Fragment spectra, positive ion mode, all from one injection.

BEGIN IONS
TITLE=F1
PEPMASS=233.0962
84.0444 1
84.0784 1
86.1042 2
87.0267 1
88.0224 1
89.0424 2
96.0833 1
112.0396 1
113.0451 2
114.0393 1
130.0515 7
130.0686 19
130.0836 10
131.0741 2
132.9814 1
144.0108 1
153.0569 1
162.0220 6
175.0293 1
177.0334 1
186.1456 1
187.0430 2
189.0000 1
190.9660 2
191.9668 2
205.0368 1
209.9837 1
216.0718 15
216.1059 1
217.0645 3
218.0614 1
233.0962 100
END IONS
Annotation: Composition C9H17N2O3S+; not identified further. Retention time: 101 s.

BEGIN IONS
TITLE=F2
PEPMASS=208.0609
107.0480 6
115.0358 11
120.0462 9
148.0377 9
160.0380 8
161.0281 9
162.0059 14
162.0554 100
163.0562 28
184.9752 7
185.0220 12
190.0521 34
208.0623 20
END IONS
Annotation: Likely formula C10H9NO4 ([M+H]+, ion C10H10NO4+). This scan alone may not settle the call. (p = 0.91). Retention time: 104 s.
Structure candidates for C10H9NO4 [M+H]+, most likely first: 2-(6-hydroxy-2-oxo-1,3-dihydroindol-3-yl)acetic acid, O=C(O)CC1C(=O)Nc2cc(O)ccc21 (0.07); 2-(7-hydroxy-2-oxo-1,3-dihydroindol-3-yl)acetic acid, O=C(O)CC1C(=O)Nc2c(O)cccc21 (0.06); 2-(5-hydroxy-2-oxo-1,3-dihydroindol-3-yl)acetic acid, O=C(O)CC1C(=O)Nc2ccc(O)cc21 (in silico) (0.04); not listed (0.83)
Peak formulas, by exact mass: 162.0554 = C9H8NO2+ (CH2O2 lost); 208.0623 = C10H10NO4+ precursor

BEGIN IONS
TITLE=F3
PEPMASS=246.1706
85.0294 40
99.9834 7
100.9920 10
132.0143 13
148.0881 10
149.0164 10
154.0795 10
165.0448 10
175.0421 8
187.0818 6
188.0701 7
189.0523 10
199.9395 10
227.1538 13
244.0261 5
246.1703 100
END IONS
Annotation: Tentative composition C12H24NO4+. Retention time: 100 s.

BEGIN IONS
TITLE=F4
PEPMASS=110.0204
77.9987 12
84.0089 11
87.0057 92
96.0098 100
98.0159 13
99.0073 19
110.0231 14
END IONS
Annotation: Reads as magnesium adduct ion (MgC2H4N3O+). (p = 0.92). Retention time: 119 s.

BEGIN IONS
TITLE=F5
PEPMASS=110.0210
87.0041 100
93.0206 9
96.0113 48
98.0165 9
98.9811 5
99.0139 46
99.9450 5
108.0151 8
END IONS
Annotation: Reads as magnesium adduct ion (MgC2H4N3O+). This scan alone may not settle the call. (p = 0.90). Retention time: 114 s.

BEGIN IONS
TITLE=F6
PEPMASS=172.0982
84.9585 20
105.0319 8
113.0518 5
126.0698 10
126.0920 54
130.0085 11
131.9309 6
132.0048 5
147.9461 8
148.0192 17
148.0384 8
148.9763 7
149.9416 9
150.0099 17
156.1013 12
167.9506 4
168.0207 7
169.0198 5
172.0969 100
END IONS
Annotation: Losses from the precursor: CH2O2 to 126.0920. Low-mass fragments fit 126.0920 C7H12NO+. Retention time: 103 s.

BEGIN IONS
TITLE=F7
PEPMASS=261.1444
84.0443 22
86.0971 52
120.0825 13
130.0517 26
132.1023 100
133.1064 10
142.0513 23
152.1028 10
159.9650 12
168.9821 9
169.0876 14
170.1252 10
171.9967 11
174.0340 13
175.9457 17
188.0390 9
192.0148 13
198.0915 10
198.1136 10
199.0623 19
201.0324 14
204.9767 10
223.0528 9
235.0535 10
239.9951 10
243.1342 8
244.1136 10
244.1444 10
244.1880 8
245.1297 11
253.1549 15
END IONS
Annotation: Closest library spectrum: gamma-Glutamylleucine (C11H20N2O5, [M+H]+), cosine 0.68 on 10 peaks; too weak to name it. Tentative formulas, best first: C11H21N2O5+ 0.59. If right, neutral C11H20N2O5, [M+H]+. Under C11H21N2O5+: assigned ions: 243.1342 C11H19N2O4+, 198.1136 C10H16NO3+, 132.1023 C6H14NO2+, 86.0971 C5H12N+, 84.0443 C4H6NO+. Losses from the precursor: C5H7NO3 to 132.1023. Retention time: 94 s.

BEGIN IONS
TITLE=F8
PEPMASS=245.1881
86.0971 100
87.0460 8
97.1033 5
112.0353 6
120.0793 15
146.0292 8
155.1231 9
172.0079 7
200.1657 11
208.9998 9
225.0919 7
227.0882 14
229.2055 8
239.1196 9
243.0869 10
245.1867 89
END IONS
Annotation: Losses from the precursor: CH3NO to 200.1657. Low-mass fragments fit 86.0971 C5H12N+. Often a marker: 86.0971 (leucine or isoleucine immonium); isomers are possible. Retention time: 116 s.

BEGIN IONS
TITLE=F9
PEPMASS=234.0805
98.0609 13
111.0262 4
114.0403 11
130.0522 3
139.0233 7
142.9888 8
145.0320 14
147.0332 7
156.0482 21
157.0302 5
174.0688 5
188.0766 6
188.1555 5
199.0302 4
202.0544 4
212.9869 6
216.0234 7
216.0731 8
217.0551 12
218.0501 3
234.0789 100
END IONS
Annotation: Tentative composition C9H16NO4S+. Retention time: 93 s.

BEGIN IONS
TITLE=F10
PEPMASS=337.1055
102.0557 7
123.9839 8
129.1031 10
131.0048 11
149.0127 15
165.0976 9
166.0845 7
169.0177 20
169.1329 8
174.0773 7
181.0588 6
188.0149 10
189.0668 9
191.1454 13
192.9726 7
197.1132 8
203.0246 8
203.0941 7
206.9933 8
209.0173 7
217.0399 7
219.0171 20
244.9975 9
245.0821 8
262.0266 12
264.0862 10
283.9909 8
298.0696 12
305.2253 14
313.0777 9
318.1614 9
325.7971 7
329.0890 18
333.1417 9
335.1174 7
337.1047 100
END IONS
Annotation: Low-mass fragments fit 129.1031 C6H13N2O+, 102.0557 C4H8NO2+. Retention time: 114 s.

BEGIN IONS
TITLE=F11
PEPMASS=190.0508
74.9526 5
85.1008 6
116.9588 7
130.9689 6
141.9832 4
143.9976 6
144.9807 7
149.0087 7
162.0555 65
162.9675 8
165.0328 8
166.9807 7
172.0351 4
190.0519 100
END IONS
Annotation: Likely formula C10H7NO3 ([M+H]+, ion C10H8NO3+). This scan alone may not settle the call. (p = 0.79). Retention time: 98 s.
Structure candidates for C10H7NO3 [M+H]+, most likely first: Kynurenic acid, O=C(O)c1cc(=O)c2ccccc2[nH]1 (0.12); not listed (0.88)
Peak formulas, by exact mass: 162.0555 = C9H8NO2+ (CO lost); 190.0519 = C10H8NO3+ precursor

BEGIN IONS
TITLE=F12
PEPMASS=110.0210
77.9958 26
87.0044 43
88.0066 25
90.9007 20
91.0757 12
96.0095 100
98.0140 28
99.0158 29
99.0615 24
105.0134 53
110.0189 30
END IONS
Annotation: Losses from the precursor: CH4O to 77.9958. Retention time: 111 s.

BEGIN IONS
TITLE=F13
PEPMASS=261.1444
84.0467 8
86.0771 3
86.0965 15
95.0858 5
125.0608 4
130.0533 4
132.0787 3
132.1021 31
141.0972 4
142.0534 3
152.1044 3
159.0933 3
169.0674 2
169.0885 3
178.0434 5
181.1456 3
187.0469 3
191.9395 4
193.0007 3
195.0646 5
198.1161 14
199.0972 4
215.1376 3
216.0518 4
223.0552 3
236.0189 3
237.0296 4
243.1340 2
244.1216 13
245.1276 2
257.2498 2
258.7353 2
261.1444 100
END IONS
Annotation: [M+H]+ of C11H20N2O5; a weak lead is gamma-Glutamylleucine, CC(C)CC(NC(=O)CCC(N)C(=O)O)C(=O)O or something close to it. Retention time: 95 s.

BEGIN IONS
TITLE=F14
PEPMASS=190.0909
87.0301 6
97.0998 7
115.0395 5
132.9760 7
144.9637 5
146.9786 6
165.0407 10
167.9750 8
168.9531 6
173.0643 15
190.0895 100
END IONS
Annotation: Tentative composition C8H16NO2S+. This scan alone may not settle the call. Retention time: 107 s.

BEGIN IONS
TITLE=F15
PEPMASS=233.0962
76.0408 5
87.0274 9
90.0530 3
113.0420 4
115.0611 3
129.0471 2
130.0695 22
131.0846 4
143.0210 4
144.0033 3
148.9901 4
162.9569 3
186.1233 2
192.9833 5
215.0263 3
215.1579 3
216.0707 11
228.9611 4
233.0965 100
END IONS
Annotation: Tentative composition C9H17N2O3S+. Retention time: 98 s.

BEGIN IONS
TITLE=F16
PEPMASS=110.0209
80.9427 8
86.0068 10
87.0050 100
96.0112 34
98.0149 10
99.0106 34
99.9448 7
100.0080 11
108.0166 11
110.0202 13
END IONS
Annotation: Reads as magnesium adduct ion (MgC2H4N3O+). This scan alone may not settle the call. (p = 0.90). Retention time: 116 s.

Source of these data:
Sample origin: Mus musculus
MS platform: maXis
Treatment: saline control
Material: fetal intestine
Title: CalTech murine model autism study
